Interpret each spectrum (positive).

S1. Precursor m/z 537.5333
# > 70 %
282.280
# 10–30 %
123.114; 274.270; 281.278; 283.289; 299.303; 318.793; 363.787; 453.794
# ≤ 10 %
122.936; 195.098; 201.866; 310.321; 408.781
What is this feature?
Tentative composition C34H69N2O2+. Retention time: 9.3 min.
Peak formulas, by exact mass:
- 282.280 C18H36NO+
Candidates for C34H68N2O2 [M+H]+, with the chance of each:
- N-[2-(hexadecanoylamino)ethyl]hexadecanamide, CCCCCCCCCCCCCCCC(=O)NCCNC(=O)CCCCCCCCCCCCCCC, p=0.38
- 2-hexyl-N-[2-(2-hexyldecanoylamino)ethyl]decanamide, CCCCCCCCC(CCCCCC)C(=O)NCCNC(=O)C(CCCCCC)CCCCCCCC, p=0.04
- something else, p=0.58

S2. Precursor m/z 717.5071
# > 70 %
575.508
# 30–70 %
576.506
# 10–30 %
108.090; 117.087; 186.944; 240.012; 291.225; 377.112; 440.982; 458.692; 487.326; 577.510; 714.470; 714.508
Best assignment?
Tentative composition C39H74O9P+. Retention time: 8.4 min.

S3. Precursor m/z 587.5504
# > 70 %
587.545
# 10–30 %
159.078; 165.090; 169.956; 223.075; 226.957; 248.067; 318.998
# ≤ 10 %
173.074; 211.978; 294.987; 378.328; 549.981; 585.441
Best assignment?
Tentative composition C36H72N2NaO2+. This ion alone may not settle the call. Retention time: 10.6 min.

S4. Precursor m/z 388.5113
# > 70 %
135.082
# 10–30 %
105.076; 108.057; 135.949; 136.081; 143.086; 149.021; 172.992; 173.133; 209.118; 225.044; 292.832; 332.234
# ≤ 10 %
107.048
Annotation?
Fragments with one fitting formula: 173.133 C13H17+, 143.086 C11H11+. Retention time: 4.4 min.

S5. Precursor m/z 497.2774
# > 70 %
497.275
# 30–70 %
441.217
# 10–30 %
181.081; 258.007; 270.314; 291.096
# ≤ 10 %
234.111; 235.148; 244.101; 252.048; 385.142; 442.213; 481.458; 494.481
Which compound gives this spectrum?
The ion is C28H43NaO4P+. This ion alone may not settle the call. Retention time: 7.3 min.

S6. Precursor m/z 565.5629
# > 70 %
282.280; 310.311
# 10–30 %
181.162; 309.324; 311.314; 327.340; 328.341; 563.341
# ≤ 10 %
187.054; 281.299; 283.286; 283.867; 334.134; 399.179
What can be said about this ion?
Tentatively N-[2-(hexadecanoylamino)ethyl]octadecanamide, CCCCCCCCCCCCCCCCCC(=O)NCCNC(=O)CCCCCCCCCCCCCCC or a related isomer (C36H72N2O2, [M+H]+). This scan alone may not settle the call. Retention time: 9.3 min.
Peak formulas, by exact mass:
- 282.280 C18H36NO+
- 309.324 C20H41N2+
- 310.311 C20H40NO+
- 327.340 C20H43N2O+
Candidates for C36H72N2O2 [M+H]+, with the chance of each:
- N-[2-(hexadecanoylamino)ethyl]octadecanamide, CCCCCCCCCCCCCCCCCC(=O)NCCNC(=O)CCCCCCCCCCCCCCC, p=0.67
- something else, p=0.33

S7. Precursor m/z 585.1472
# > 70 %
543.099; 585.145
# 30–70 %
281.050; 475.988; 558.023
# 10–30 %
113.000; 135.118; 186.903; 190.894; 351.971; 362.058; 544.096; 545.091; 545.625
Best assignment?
Neutral losses: C3H6 to 543.099. Fragments with one fitting formula: 135.118 C10H15+. Retention time: 8.9 min.

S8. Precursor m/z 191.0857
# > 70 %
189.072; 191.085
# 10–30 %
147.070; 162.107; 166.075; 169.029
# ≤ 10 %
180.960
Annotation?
Formula candidates: C15H11+ 0.80. Retention time: 6.0 min.

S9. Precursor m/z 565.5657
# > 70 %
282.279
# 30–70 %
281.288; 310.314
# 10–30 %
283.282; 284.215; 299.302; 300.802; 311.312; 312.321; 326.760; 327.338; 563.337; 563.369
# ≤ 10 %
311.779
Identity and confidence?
Tentative composition C36H73N2O2+. Much of the strong signal is not assigned to this ion. Retention time: 8.6 min.

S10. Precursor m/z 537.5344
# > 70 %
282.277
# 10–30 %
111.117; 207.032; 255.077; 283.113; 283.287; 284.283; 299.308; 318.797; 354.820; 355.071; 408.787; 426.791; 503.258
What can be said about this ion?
Tentative composition C34H69N2O2+. Retention time: 8.8 min.

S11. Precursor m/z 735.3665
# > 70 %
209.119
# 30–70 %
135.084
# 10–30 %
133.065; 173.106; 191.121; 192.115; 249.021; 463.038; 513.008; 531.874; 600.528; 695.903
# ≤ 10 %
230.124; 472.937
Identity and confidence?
Tentative composition C42H55O11+. This scan alone may not settle the call. Much of the strong signal is not assigned to this ion. Retention time: 5.1 min.

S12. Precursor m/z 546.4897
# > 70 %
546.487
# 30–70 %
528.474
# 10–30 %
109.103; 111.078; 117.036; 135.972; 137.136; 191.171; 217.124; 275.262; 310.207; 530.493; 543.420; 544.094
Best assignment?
Tentative composition C35H64NO3+. Retention time: 8.6 min.

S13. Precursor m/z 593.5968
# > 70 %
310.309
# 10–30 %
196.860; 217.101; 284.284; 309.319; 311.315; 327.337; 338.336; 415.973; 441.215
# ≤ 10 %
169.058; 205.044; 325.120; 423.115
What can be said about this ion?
Tentative composition C38H77N2O2+. Likely class: Fatty Acyls. Retention time: 10.1 min.
Peak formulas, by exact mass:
- 310.309 C20H40NO+
- 327.337 C20H43N2O+
Candidates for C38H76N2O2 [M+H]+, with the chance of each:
- CCCCCCCCCCCCCCCCCC(=O)NCCNC(=O)CCCCCCCCCCCCCCCCC, p=0.38
- something else, p=0.62

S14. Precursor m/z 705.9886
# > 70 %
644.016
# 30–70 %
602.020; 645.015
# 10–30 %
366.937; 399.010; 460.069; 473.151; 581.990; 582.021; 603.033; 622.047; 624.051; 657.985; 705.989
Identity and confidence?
Neutral losses: CH4S to 657.985. Retention time: 2.7 min.

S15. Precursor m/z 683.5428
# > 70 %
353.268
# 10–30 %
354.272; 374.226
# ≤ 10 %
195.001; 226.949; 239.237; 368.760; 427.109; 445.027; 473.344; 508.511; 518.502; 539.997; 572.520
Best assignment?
Tentatively the lipid MG 16:0 (C19H38O4, [2M+Na]+). This ion alone may not settle the call. Retention time: 7.3 min.
Peak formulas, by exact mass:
- 239.237 C16H31O+

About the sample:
Sample origin: Oculina patagonica
Acquired on: maXis
This injection: material: coral tissue; method: C18 reversed phase, ESI positive, maXis Q-TOF; treatment: V. mediterranei alone in membrane; setting: 20 °C
Title: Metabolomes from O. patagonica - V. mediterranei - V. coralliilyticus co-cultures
